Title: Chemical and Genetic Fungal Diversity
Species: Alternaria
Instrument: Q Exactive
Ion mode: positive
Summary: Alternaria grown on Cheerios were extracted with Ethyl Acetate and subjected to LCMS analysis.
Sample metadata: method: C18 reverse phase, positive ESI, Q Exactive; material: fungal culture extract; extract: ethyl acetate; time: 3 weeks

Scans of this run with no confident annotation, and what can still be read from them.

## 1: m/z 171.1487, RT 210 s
'55.0544': 0.084 C4H7+
'67.0542': 0.038 C5H7+
'69.0698': 0.054 C5H9+
'72.0442': 0.398 C3H6NO+ (loss of C6H13N)
'81.0697': 0.045 C6H9+ (loss of C3H10N2O)
'83.0853': 0.151 C6H11+ (loss of C3H8N2O)
'89.0706': 0.718 C3H9N2O+ (loss of C6H10)
'93.0697': 0.036 C7H9+ (loss of C2H10N2O)
'97.0073': 0.048
'97.0645': 0.043 C6H9O+ (loss of C3H10N2)
'97.1009': 0.082 C7H13+ (loss of C2H6N2O)
'100.1118': 0.048 C6H14N+ (loss of C3H5NO)
'107.0853': 0.077 C8H11+ (loss of CH8N2O)
'109.0645': 0.038
'109.1009': 0.052 C8H13+ (loss of CH6N2O)
'111.0437': 0.096
'111.0801': 0.057 C7H11O+ (loss of C2H8N2)
'120.0232': 0.031
'125.0593': 0.110
'125.0957': 0.076 C8H13O+ (loss of CH6N2)
'125.9605': 0.046
'130.0075': 0.036
'130.9660': 0.082
'148.0180': 0.096
'148.9765': 0.239
'153.0543': 0.040
'153.0904': 0.054
'171.1486': 1.000 C9H19N2O+ (precursor)
Likely formula C9H18N2O ([M+H]+, ion C9H19N2O+). Estimated probability 0.89.
Ranked candidates for C9H18N2O [M+H]+: 3-Cyclohexyl-1,1-dimethylurea, CN(C)C(=O)NC1CCCCC1: 0.14; none of these: 0.86

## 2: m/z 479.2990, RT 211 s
'81.0697': 0.050 C6H9+
'85.0282': 0.063 C4H5O2+
'85.0646': 0.067 C5H9O+
'95.0852': 0.046 C7H11+
'113.0595': 0.048 C6H9O2+
'121.0643': 0.053 C8H9O+
'123.0801': 0.054 C8H11O+
'145.1007': 0.047 C11H13+
'157.1006': 0.064 C12H13+
'159.1161': 0.075 C12H15+
'179.1059': 0.047 C11H15O2+
'199.1478': 0.048 C15H19+
'201.1269': 0.092 C14H17O+
'209.1320': 0.047 C16H17+
'217.1580': 0.059 C15H21O+
'231.1370': 0.044 C15H19O2+
'293.1893': 0.090
'311.1998': 0.107
'317.0646': 0.667
'318.0680': 0.096
'389.2463': 0.092 C27H33O2+ (loss of H10O5)
'407.2566': 0.164 C27H35O3+ (loss of H8O4)
'425.2672': 0.241 C27H37O4+ (loss of 3 H2O)
'443.2779': 1.000 C27H39O5+ (loss of 2 H2O)
'444.2810': 0.183
'461.2901': 0.201 C27H41O6+ (loss of H2O)
'462.2916': 0.044
'479.3010': 0.399 C27H43O7+ (precursor)
Likely formula C27H42O7 ([M+H]+, ion C27H43O7+). Estimated probability 0.81.

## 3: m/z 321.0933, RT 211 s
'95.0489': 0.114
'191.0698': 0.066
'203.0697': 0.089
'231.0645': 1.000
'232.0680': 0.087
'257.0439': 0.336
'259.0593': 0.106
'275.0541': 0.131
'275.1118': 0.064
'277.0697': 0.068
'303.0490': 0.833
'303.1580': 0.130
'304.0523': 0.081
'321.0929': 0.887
Tentative composition C14H18NaO7+. A better scan would help confirm this.

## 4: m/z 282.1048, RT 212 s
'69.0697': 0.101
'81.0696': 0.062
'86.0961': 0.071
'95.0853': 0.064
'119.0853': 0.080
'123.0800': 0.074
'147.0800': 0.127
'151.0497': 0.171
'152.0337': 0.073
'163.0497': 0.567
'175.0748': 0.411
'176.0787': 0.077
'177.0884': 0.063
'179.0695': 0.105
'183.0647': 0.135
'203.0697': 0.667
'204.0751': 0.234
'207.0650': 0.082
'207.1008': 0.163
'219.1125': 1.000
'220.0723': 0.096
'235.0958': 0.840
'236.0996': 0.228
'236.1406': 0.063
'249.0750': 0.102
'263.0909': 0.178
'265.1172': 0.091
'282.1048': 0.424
Small ions: 86.0961 C5H12N+, 81.0696 C6H9+, 69.0697 C5H9+.

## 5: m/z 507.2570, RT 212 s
'67.0542': 0.214 C5H7+
'85.0646': 0.833 C5H9O+
'95.0490': 0.156 C6H7O+
'109.1010': 0.126 C8H13+
'113.0594': 0.693 C6H9O2+
'137.0594': 0.403 C8H9O2+
'151.0386': 0.183 C8H7O3+
'153.0542': 0.106 C8H9O3+
'157.1008': 0.128 C12H13+
'159.1163': 0.186 C12H15+
'161.0591': 0.117 C10H9O2+
'171.1162': 0.108 C13H15+
'177.1269': 0.100 C12H17O+
'249.1064': 1.000
'279.1379': 0.113
'281.1334': 0.147
'281.1555': 0.100
'295.1680': 0.101 C20H23O2+
'305.1534': 0.141
'323.1635': 0.359
'337.1583': 0.353
'341.1743': 0.117 C21H25O4+
'431.2018': 0.116
'435.2151': 0.128 C27H31O5+ (loss of H8O4)
'453.2247': 0.159 C27H33O6+ (loss of 3 H2O)
'471.2349': 0.178 C27H35O7+ (loss of 2 H2O)
'489.2469': 0.524 C27H37O8+ (loss of H2O)
'507.2581': 0.944 C27H39O9+ (precursor)
Likely formula C27H38O9 ([M+H]+, ion C27H39O9+). Estimated probability 0.89.

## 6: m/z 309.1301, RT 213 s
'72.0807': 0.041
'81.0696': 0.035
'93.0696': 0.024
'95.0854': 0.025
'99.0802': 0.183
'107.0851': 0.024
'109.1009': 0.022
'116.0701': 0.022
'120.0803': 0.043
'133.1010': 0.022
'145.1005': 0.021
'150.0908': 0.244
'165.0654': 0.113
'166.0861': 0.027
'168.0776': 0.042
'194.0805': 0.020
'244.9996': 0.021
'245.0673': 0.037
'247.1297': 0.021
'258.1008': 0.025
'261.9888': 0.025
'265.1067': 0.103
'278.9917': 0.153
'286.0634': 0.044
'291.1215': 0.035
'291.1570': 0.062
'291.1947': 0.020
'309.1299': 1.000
Small ions: 166.0861 C9H12NO2+, 150.0908 C9H12NO+, 145.1005 C11H13+, 133.1010 C10H13+, 120.0803 C8H10N+, 116.0701 C5H10NO2+, 109.1009 C8H13+, 107.0851 C8H11+, 99.0802 C6H11O+, 95.0854 C7H11+, 93.0696 C7H9+, 81.0696 C6H9+, 72.0807 C4H10N+. Commonly read as 120.0803 (phenylalanine immonium), though other structures fit.

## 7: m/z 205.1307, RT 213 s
'105.0697': 0.029 C8H9+
'119.0852': 0.048 C9H11+ (loss of CH7N2NaO)
'121.0645': 0.027 C8H9O+ (loss of C2H9N2Na)
'131.0853': 0.051 C10H11+ (loss of H7N2NaO)
'132.0803': 0.064 C9H10N+ (loss of CH8NNaO)
'145.1007': 0.068
'147.0801': 0.032
'159.0802': 0.033
'159.1162': 0.058
'173.0713': 0.028
'177.0905': 0.028
'178.1198': 0.656 C9H17NNaO+ (loss of HCN)
'179.1235': 0.042
'187.1111': 0.054
'188.0338': 0.152
'205.1313': 1.000 C10H18N2NaO+ (precursor)
Tentative composition C10H18N2NaO+. A better scan would help confirm this. Estimated probability 0.81.

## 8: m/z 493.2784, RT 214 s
'57.0700': 0.075 C4H9+
'67.0541': 0.259 C5H7+
'85.0645': 1.000 C5H9O+
'95.0488': 0.178 C6H7O+
'107.0852': 0.071 C8H11+
'109.1009': 0.143 C8H13+
'113.0593': 0.819 C6H9O2+
'123.0801': 0.098 C8H11O+
'137.0594': 0.081 C8H9O2+
'171.1163': 0.100 C13H15+
'251.1421': 0.076 C18H19O+
'281.1887': 0.191 C20H25O+
'291.1732': 0.191
'297.1474': 0.162
'309.1838': 0.924
'310.1873': 0.111
'315.1573': 0.129 C19H23O4+
'327.1946': 0.621 C21H27O3+
'328.1979': 0.071
'345.2082': 0.156
'403.2250': 0.104 C27H31O3+ (loss of H10O5)
'417.2258': 0.125 C24H33O6+ (loss of C3H8O2)
'421.2362': 0.152 C27H33O4+ (loss of H8O4)
'439.2462': 0.221 C27H35O5+ (loss of 3 H2O)
'457.2570': 0.220 C27H37O6+ (loss of 2 H2O)
'475.2675': 0.570 C27H39O7+ (loss of H2O)
'476.2705': 0.092
'493.2794': 0.497 C27H41O8+ (precursor)
Likely formula C27H40O8 ([M+H]+, ion C27H41O8+). Likely class: Steroids and steroid derivatives. Estimated probability 0.88.

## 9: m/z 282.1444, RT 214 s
'69.0698': 0.098 C5H9+
'81.0697': 0.070 C6H9+
'86.0961': 0.045 C5H12N+
'95.0853': 0.068 C7H11+
'107.0853': 0.046 C8H11+
'109.0645': 0.088 C7H9O+
'113.0593': 0.053 C6H9O2+
'119.0852': 0.107 C9H11+
'123.0800': 0.070 C8H11O+
'135.0800': 0.046 C9H11O+
'141.0907': 0.046 C8H13O2+
'151.0497': 0.156 C7H7N2O2+
'163.0497': 0.583 C8H7N2O2+
'175.0748': 0.065 C11H11O2+
'177.0885': 0.061
'181.0602': 0.055 C8H9N2O3+
'183.0648': 0.071 C9H11O4+ (loss of C4H9N3)
'203.0697': 0.096 C12H11O3+ (loss of CH9N3O)
'207.1002': 0.044 C12H15O3+ (loss of CH5N3O)
'219.1124': 1.000 C12H15N2O2+ (loss of CH5NO2)
'220.1159': 0.069
'221.1282': 0.141 C12H17N2O2+ (loss of CH3NO2)
'235.0957': 0.110
'236.1410': 0.064
'245.1528': 0.083
'263.0900': 0.051
'265.1150': 0.101
'282.1420': 0.058 C13H20N3O4+ (precursor)
Tentative composition C13H20N3O4+. A better scan would help confirm this. Estimated probability 0.76.

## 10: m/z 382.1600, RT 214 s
'69.0670': 0.086
'69.0712': 0.270
'86.0978': 0.062
'136.0389': 0.065 C7H6NO2+
'139.0499': 0.429 C6H7N2O2+
'165.0656': 0.066 C8H9N2O2+
'207.1123': 0.273 C11H15N2O2+
'219.0645': 0.053 C12H11O4+
'235.1071': 1.000 C12H15N2O3+
'236.1104': 0.076
'261.0749': 0.076 C14H13O5+
'335.1950': 0.047
'363.1896': 0.094
Tentative composition C17H24N3O7+. Estimated probability 0.69.

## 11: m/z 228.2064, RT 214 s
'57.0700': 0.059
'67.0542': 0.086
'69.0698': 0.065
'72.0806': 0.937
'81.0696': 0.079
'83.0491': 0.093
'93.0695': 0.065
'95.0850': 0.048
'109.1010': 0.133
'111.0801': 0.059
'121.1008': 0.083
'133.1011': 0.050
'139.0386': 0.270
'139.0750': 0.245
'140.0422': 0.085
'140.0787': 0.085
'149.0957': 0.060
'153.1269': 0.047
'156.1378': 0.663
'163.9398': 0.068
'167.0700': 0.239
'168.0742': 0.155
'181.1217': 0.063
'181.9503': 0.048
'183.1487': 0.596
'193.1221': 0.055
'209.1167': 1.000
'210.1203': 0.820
Composition C12H26N3O+; not identified further. A better scan would help confirm this. Some main peaks are unassigned, so the spectrum may be mixed.

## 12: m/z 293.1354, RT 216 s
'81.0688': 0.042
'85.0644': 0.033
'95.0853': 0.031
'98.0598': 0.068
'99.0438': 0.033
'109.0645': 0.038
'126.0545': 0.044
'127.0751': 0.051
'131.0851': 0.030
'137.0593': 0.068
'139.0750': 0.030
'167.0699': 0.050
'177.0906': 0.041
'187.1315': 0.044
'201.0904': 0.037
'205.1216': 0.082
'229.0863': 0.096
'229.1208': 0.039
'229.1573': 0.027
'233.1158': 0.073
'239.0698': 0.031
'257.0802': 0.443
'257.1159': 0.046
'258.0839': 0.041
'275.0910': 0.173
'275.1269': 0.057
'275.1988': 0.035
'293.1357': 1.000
Tentative composition C14H22NaO5+. This ion alone may not settle the call.

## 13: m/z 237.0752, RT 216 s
'69.0334': 0.065 C4H5O+
'81.0697': 0.079 C6H9+
'93.0696': 0.066 C7H9+
'95.0853': 0.098
'100.0754': 0.161
'107.0852': 0.066 C8H11+
'109.0645': 0.085 C7H9O+
'121.0643': 0.069 C8H9O+
'121.1007': 0.061
'125.0230': 0.094 C6H5O3+
'135.0802': 0.086 C9H11O+
'137.0594': 0.110 C8H9O2+
'145.1008': 0.062
'163.0384': 0.258 C9H7O3+ (loss of C3H6O2)
'163.0748': 0.221 C10H11O2+ (loss of C2H2O3)
'173.1322': 0.074
'177.0178': 0.473 C9H5O4+ (loss of C3H8O)
'177.1266': 0.071
'191.0334': 0.436 C10H7O4+ (loss of C2H6O)
'191.0696': 0.151 C11H11O3+ (loss of CH2O2)
'191.1425': 0.085
'192.1010': 0.089
'193.0484': 0.112 C10H9O4+ (loss of C2H4O)
'196.0962': 0.086
'197.0803': 0.268
'219.0646': 1.000 C12H11O4+ (loss of H2O)
'219.1368': 0.140
'237.0751': 0.243 C12H13O5+ (precursor)
Tentatively Orthosporin, CC(O)Cc1cc2cc(O)cc(O)c2c(=O)o1 or a related isomer (C12H12O5, [M+H]+). Likely class: Isocoumarins and derivatives. Estimated probability 0.51.
Ranked candidates for C12H12O5 [M+H]+: Orthosporin, CC(O)Cc1cc2cc(O)cc(O)c2c(=O)o1: 0.36; none of these: 0.64

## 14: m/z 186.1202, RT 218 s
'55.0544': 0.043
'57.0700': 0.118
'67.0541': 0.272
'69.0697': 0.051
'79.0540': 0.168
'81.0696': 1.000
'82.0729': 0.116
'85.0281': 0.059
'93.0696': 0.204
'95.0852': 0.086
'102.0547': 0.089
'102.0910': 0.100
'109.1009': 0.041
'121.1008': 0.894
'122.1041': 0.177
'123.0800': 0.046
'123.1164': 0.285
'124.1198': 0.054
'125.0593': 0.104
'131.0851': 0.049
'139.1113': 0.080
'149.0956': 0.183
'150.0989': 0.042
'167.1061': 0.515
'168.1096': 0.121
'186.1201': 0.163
Likely formula C10H16O3 ([M+H]+, ion C10H17O3+). The selected precursor is its M+1 isotope peak. Estimated probability 0.88.

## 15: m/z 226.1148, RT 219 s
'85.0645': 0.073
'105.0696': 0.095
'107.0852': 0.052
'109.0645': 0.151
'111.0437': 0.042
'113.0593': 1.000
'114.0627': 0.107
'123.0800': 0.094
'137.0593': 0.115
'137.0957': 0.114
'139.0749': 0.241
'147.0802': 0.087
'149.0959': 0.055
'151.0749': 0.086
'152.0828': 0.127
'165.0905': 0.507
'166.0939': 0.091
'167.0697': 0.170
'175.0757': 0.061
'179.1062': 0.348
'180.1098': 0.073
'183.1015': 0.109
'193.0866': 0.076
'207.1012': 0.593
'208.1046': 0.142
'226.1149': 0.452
Likely formula C12H16O4 ([M+H]+, ion C12H17O4+). The selected precursor is its M+1 isotope peak. Estimated probability 0.90.

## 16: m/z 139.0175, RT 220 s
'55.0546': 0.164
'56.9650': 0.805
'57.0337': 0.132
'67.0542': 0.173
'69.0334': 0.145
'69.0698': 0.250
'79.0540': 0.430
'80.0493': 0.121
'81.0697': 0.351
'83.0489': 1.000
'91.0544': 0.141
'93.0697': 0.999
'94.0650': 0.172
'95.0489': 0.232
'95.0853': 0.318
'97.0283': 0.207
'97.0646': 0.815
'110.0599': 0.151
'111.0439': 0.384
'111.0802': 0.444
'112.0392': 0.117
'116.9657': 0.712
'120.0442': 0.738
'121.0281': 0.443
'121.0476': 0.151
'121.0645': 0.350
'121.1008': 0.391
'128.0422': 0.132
Small ions: 57.0337 C3H5O+, 55.0546 C4H7+.

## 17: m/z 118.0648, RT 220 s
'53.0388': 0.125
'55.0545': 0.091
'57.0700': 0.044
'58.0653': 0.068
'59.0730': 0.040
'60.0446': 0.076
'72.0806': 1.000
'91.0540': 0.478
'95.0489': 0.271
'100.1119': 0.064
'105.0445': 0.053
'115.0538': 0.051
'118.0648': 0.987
Tentative composition C8H8N+.

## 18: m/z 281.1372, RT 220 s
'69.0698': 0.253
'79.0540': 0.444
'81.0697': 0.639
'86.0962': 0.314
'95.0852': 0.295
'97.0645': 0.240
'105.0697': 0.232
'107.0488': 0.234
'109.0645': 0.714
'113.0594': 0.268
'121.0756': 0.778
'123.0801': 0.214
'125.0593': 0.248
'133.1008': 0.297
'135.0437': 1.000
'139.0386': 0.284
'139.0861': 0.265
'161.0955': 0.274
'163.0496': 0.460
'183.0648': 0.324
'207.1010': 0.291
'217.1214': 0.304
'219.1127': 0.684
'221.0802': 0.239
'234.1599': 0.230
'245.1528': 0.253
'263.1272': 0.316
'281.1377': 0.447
Losses from the precursor: H2O to 263.1272, CH2O2 + H2O to 217.1214. Small ions: 139.0861 C7H11N2O+, 139.0386 C7H7O3+, 133.1008 C10H13+, 125.0593 C7H9O2+, 123.0801 C8H11O+, 121.0756 C7H9N2+, 113.0594 C6H9O2+, 109.0645 C7H9O+, 107.0488 C7H7O+, 105.0697 C8H9+, 97.0645 C6H9O+, 95.0852 C7H11+, 86.0962 C5H12N+, 81.0697 C6H9+, 79.0540 C6H7+, 69.0698 C5H9+. Commonly read as 86.0962 (leucine or isoleucine immonium), though other structures fit.

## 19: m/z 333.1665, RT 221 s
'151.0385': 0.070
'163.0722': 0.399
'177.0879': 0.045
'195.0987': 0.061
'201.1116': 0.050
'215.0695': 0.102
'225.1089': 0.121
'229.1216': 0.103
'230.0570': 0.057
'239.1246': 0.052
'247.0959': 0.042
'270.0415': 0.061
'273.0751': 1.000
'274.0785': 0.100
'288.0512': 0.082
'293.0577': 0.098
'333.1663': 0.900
Tentative composition C17H26NaO5+. This ion alone may not settle the call.
